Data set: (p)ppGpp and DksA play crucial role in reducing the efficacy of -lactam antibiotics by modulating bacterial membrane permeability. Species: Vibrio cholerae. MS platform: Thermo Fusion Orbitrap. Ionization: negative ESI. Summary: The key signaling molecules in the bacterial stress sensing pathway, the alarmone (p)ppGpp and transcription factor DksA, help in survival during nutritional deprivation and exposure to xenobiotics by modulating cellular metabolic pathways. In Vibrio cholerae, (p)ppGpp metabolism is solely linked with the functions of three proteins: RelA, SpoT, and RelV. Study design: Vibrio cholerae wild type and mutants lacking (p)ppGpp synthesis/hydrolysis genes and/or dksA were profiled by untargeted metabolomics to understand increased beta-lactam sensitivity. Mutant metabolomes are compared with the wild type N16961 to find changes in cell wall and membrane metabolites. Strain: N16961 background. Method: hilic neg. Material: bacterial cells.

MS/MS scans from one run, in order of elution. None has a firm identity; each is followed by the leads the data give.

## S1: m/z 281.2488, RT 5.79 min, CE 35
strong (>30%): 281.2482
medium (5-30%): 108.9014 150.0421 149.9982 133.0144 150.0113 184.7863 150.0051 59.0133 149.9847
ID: Tentative composition C18H33O2-. A better scan would help confirm this. Some main peaks are unassigned, so the spectrum may be mixed.

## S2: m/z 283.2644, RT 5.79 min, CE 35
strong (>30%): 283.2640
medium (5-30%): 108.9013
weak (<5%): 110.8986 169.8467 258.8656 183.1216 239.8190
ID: Tentative composition C18H35O2-.

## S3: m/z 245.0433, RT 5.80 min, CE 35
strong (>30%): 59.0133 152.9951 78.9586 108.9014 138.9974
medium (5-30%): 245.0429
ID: C6H14O8P-; most likely C6H15O8P as [M-H]-. No structure assigned. A better scan would help confirm this. Estimated probability 0.88.
Candidates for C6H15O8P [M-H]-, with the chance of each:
45% glycero-3-phospho-(1'-glycerol), O=P(O)(OCC(O)CO)OCC(O)CO
6% bis(1,3-dihydroxypropan-2-yl) hydrogen phosphate, O=P(O)(OC(CO)CO)OC(CO)CO
49% not listed
Assigned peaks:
245.0429 = C6H14O8P- (precursor)
152.9951 = C3H6O5P- (loss of C3H8O3)
78.9586 = O3P- (loss of C6H14O5)
59.0133 = C2H3O2- (loss of C4H11O6P)

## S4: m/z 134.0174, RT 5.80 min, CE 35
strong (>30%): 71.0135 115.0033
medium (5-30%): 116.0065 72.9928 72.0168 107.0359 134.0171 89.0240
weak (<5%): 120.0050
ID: Likely Malic acid, O=C(O)CC(O)C(=O)O (C4H6O5, [M-H]-). What was isolated is the M+1 isotope of that ion. Estimated probability 0.77.

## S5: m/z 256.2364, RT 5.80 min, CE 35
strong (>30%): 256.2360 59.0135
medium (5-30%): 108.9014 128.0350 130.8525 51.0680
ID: C16H31O2-; most likely C16H32O2 as [M-H]-. No structure assigned. What was isolated is the M+1 isotope of that ion. Estimated probability 0.88.

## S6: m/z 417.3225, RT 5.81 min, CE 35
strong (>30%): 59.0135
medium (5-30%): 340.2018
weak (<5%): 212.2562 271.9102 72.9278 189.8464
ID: Tentative composition C23H45O6-. Estimated probability 0.81.
Assigned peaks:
59.0135 = C2H3O2-

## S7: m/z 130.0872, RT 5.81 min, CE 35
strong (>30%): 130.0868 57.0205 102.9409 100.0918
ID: Tentative composition C6H12NO2-. A better scan would help confirm this. Some main peaks are unassigned, so the spectrum may be mixed.

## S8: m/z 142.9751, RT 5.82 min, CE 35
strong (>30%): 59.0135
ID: Tentative composition C2H4ClO5-. Another ion of the same compound would help confirm this. Estimated probability 0.80. The spectrum may be mixed.
